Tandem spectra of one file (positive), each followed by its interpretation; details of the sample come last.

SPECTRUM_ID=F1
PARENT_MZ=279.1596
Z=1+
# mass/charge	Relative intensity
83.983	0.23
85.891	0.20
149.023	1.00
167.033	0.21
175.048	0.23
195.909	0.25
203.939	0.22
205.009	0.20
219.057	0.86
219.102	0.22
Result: Likely formula C16H22O4 ([M+H]+, ion C16H23O4+). RT 0.0 min.

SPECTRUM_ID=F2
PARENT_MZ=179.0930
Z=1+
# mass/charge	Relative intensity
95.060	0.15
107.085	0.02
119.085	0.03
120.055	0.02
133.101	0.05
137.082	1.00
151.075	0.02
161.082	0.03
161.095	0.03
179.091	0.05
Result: Likely formula C8H10N4O ([M+H]+, ion C8H11N4O+). RT 0.1 min.
Peak formulas, by exact mass: 95.060 = C5H7N2+ (C3H4N2O lost); 137.082 = C6H9N4+ (C2H2O lost); 179.091 = C8H11N4O+ (precursor)

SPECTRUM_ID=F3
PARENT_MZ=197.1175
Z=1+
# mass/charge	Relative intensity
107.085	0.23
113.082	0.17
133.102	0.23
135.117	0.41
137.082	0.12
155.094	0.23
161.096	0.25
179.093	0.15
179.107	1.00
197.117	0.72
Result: [M+H]+ of C11H16O3; a weak lead is Loliolide, CC1(C)CC(O)CC2(C)OC(=O)C=C12 or something close to it. RT 0.1 min.
Peak formulas, by exact mass: 107.085 = C8H11+ (C3H6O3 lost); 133.102 = C10H13+ (CH2O2 + H2O lost); 135.117 = C10H15+ (CH2O3 lost); 161.096 = C11H13O+ (2 H2O lost); 179.107 = C11H15O2+ (H2O lost); 197.117 = C11H17O3+ (precursor)
Ranked candidates for C11H16O3 [M+H]+: 0.41 Loliolide, CC1(C)CC(O)CC2(C)OC(=O)C=C12; 0.59 not listed

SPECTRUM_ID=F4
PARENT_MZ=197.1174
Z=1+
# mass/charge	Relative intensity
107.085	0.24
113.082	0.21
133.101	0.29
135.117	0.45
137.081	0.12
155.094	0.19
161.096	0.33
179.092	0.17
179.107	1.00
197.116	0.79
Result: Likely Loliolide, CC1(C)CC(O)CC2(C)OC(=O)C=C12 (C11H16O3, [M+H]+). A better scan would help confirm this. RT 0.1 min.
Peak formulas, by exact mass: 107.085 = C8H11+ (C3H6O3 lost); 133.101 = C10H13+ (CH2O2 + H2O lost); 135.117 = C10H15+ (CH2O3 lost); 161.096 = C11H13O+ (2 H2O lost); 179.107 = C11H15O2+ (H2O lost); 197.116 = C11H17O3+ (precursor)
Ranked candidates for C11H16O3 [M+H]+: 0.83 Loliolide, CC1(C)CC(O)CC2(C)OC(=O)C=C12; 0.17 not listed

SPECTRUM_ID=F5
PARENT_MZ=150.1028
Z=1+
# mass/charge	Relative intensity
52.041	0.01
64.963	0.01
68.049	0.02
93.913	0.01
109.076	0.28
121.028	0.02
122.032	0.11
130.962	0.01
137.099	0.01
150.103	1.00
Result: The ion is C8H12N3+. A better scan would help confirm this. RT 0.1 min.
Peak formulas, by exact mass: 68.049 = C4H6N+ (C4H6N2 lost); 109.076 = C6H9N2+ (C2H3N lost); 150.103 = C8H12N3+ (precursor)

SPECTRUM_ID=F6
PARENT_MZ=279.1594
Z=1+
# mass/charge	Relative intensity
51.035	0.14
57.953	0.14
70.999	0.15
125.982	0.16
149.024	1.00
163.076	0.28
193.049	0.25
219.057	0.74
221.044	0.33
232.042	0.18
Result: Likely formula C16H22O4 ([M+H]+, ion C16H23O4+). RT 0.2 min.

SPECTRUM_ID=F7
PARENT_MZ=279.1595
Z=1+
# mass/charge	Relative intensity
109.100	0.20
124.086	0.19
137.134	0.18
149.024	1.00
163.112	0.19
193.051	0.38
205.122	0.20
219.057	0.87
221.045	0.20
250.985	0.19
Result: Likely formula C16H22O4 ([M+H]+, ion C16H23O4+). RT 0.2 min.

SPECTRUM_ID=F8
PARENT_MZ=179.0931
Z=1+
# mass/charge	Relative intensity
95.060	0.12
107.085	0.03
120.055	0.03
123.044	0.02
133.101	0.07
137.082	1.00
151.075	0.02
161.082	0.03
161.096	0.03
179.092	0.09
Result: Likely formula C8H10N4O ([M+H]+, ion C8H11N4O+). RT 0.2 min.
Peak formulas, by exact mass: 95.060 = C5H7N2+ (C3H4N2O lost); 137.082 = C6H9N4+ (C2H2O lost); 179.092 = C8H11N4O+ (precursor)

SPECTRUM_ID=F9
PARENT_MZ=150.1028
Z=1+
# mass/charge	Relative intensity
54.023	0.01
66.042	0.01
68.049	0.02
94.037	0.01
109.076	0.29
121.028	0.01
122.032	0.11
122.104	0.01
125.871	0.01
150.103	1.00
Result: The ion is C8H12N3+. A better scan would help confirm this. RT 0.3 min.
Peak formulas, by exact mass: 68.049 = C4H6N+ (C4H6N2 lost); 109.076 = C6H9N2+ (C2H3N lost); 150.103 = C8H12N3+ (precursor)

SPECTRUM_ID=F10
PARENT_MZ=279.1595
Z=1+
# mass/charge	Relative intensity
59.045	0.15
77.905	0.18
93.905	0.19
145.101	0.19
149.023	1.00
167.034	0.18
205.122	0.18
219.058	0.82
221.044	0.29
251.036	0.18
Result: Likely formula C16H22O4 ([M+H]+, ion C16H23O4+). RT 0.4 min.

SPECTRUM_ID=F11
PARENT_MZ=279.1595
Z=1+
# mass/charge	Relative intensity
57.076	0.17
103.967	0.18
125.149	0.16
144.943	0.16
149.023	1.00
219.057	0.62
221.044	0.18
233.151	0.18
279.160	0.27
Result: Likely formula C16H22O4 ([M+H]+, ion C16H23O4+). RT 0.4 min.

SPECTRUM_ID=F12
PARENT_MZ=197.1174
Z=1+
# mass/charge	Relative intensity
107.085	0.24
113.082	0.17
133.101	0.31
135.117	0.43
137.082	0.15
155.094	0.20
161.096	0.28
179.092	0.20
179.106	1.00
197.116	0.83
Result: [M+H]+ of C11H16O3; a weak lead is Loliolide, CC1(C)CC(O)CC2(C)OC(=O)C=C12 or something close to it. RT 0.4 min.
Peak formulas, by exact mass: 107.085 = C8H11+ (C3H6O3 lost); 133.101 = C10H13+ (CH2O2 + H2O lost); 135.117 = C10H15+ (CH2O3 lost); 161.096 = C11H13O+ (2 H2O lost); 179.106 = C11H15O2+ (H2O lost); 197.116 = C11H17O3+ (precursor)
Ranked candidates for C11H16O3 [M+H]+: 0.41 Loliolide, CC1(C)CC(O)CC2(C)OC(=O)C=C12; 0.59 not listed

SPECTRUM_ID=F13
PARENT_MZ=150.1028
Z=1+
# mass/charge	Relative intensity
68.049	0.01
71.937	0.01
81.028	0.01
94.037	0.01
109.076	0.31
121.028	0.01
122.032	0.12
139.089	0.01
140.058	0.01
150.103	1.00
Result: The ion is C8H12N3+. A better scan would help confirm this. RT 0.4 min.
Peak formulas, by exact mass: 68.049 = C4H6N+ (C4H6N2 lost); 109.076 = C6H9N2+ (C2H3N lost); 150.103 = C8H12N3+ (precursor)

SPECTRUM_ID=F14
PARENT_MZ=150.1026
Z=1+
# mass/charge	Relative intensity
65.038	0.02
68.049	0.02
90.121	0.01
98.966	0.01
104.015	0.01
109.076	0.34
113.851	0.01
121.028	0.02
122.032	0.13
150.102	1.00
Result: The ion is C8H12N3+. A better scan would help confirm this. RT 0.5 min.
Peak formulas, by exact mass: 65.038 = C5H5+ (C3H7N3 lost); 68.049 = C4H6N+ (C4H6N2 lost); 109.076 = C6H9N2+ (C2H3N lost); 150.102 = C8H12N3+ (precursor)

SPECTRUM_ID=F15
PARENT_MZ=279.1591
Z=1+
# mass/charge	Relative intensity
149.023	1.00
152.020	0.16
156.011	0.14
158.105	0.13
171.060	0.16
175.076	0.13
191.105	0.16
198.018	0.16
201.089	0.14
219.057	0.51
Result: Likely formula C16H22O4 ([M+H]+, ion C16H23O4+). RT 0.5 min.

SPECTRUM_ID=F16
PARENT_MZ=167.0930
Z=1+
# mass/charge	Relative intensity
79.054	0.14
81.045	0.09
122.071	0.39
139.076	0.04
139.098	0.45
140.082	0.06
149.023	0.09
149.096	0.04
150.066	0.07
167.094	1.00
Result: Likely formula C7H10N4O ([M+H]+, ion C7H11N4O+). Class: Diazines. RT 0.7 min.
Peak formulas, by exact mass: 81.045 = C4H5N2+ (C3H6N2O lost); 122.071 = C6H8N3+ (CH3NO lost); 139.098 = C6H11N4+ (CO lost); 140.082 = C6H10N3O+ (HCN lost); 150.066 = C7H8N3O+ (NH3 lost); 167.094 = C7H11N4O+ (precursor)
Ranked candidates for C7H10N4O [M+H]+: 0.49 4-amino-5-formamidomethyl-2-methylpyrimidine, Cc1ncc(CNC=O)c(N)n1; 0.51 not listed

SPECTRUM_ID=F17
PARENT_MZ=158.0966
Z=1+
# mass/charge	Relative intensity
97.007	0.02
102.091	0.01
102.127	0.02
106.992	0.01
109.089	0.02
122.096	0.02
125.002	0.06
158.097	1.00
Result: No confident match or formula. RT 0.9 min.

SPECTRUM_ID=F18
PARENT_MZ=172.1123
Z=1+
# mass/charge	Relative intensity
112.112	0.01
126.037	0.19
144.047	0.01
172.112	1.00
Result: Ion formula probably C12H14N+. A better scan would help confirm this. RT 0.9 min.

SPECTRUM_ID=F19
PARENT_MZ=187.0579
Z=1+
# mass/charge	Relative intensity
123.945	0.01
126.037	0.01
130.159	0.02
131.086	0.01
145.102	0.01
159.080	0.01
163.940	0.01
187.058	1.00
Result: Likely inorganic or metal-containing ion. A better scan would help confirm this. RT 1.2 min.

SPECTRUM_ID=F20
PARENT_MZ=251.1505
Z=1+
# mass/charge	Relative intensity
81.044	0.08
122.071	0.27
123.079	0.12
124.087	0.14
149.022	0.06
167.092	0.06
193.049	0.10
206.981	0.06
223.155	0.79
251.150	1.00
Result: Likely formula C12H18N4O2 ([M+H]+, ion C12H19N4O2+). A better scan would help confirm this. RT 1.2 min.
Peak formulas, by exact mass: 81.044 = C4H5N2+ (C8H14N2O2 lost); 122.071 = C6H8N3+ (C6H11NO2 lost); 123.079 = C6H9N3+•; 124.087 = C6H10N3+ (C6H9NO2 lost); 167.092 = C7H11N4O+ (C5H8O lost); 223.155 = C11H19N4O+ (CO lost); 251.150 = C12H19N4O2+ (precursor)
Ranked candidates for C12H18N4O2 [M+H]+: 0.24 CC(=CCCO)N(C=O)Cc1cnc(C)nc1N; 0.05 CCC(=O)C(C)N(C=O)Cc1cnc(C)nc1N (in silico); 0.71 not listed

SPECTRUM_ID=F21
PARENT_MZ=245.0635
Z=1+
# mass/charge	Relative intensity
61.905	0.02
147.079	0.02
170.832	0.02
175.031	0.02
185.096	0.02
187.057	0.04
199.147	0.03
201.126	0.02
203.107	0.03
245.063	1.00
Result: Ion formula probably C8H14NaO7+. This ion alone may not settle the call. RT 1.3 min.

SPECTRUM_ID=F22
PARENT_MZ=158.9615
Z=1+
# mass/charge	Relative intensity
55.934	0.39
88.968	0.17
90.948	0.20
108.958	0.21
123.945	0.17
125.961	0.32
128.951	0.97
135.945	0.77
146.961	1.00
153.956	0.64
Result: Likely inorganic or metal-containing ion. RT 1.3 min.

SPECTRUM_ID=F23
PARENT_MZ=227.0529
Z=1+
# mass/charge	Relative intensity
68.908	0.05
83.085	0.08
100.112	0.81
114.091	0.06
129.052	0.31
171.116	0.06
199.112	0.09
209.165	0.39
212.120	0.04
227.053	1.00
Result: Likely formula C8H12O6 ([M+Na]+, ion C8H12NaO6+). RT 1.3 min.

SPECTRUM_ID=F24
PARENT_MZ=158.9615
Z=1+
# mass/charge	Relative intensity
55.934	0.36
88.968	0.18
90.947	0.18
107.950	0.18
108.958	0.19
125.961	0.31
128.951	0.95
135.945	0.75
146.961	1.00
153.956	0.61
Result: Likely inorganic or metal-containing ion. RT 1.4 min.

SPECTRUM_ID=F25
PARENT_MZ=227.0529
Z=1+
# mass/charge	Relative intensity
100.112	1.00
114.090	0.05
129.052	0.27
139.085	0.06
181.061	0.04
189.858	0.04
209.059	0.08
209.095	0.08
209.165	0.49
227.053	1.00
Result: Likely formula C8H12O6 ([M+Na]+, ion C8H12NaO6+). RT 1.5 min.

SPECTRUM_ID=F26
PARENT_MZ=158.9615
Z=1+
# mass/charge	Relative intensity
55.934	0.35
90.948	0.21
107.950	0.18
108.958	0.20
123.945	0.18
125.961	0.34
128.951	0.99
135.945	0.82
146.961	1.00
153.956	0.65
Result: Likely inorganic or metal-containing ion. RT 1.5 min.

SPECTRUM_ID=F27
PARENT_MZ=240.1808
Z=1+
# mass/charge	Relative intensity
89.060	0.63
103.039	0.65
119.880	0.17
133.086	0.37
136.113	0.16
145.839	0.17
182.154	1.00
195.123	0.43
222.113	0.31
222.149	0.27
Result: Ion formula probably C10H26NO5+. RT 1.6 min.

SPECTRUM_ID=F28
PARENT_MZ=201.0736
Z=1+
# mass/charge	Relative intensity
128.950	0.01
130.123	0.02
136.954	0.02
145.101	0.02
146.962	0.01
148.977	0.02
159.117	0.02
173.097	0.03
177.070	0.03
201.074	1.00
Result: Unknown. RT 1.6 min.

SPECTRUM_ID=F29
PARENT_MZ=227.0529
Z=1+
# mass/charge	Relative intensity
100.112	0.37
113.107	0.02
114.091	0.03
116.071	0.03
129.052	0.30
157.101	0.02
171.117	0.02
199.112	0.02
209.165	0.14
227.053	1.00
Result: Likely formula C8H12O6 ([M+Na]+, ion C8H12NaO6+). RT 1.6 min.

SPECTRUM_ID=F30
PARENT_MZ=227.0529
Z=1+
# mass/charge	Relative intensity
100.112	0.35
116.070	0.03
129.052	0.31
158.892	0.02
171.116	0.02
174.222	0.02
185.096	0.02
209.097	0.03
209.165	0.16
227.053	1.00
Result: Likely formula C8H12O6 ([M+Na]+, ion C8H12NaO6+). RT 1.7 min.

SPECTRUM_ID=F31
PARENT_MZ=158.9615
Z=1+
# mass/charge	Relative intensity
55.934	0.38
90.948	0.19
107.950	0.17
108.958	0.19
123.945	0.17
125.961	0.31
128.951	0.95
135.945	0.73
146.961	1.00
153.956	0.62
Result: Likely inorganic or metal-containing ion. RT 1.7 min.

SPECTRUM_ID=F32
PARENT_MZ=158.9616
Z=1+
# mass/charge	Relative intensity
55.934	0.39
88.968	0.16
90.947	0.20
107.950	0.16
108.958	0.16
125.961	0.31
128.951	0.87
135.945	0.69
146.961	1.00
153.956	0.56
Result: Likely inorganic or metal-containing ion. RT 1.8 min.

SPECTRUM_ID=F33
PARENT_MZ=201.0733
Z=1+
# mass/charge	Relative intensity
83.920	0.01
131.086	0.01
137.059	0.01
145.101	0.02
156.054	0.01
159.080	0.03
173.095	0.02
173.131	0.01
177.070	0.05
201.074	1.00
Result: No annotation. RT 1.8 min.

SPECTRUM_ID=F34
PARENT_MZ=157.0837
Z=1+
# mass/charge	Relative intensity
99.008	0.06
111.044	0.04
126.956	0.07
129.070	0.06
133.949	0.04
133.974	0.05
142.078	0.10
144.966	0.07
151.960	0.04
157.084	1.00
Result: Small ions: 111.044 C6H7O2+. RT 2.0 min.

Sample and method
Source given for the study: environmental samples
Acquired on: Q Exactive
Preparation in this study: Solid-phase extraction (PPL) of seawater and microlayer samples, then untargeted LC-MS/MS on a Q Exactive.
Setting: seaspray mesocosm
Material: filter
Extract: solid-phase extraction (PPL)
Data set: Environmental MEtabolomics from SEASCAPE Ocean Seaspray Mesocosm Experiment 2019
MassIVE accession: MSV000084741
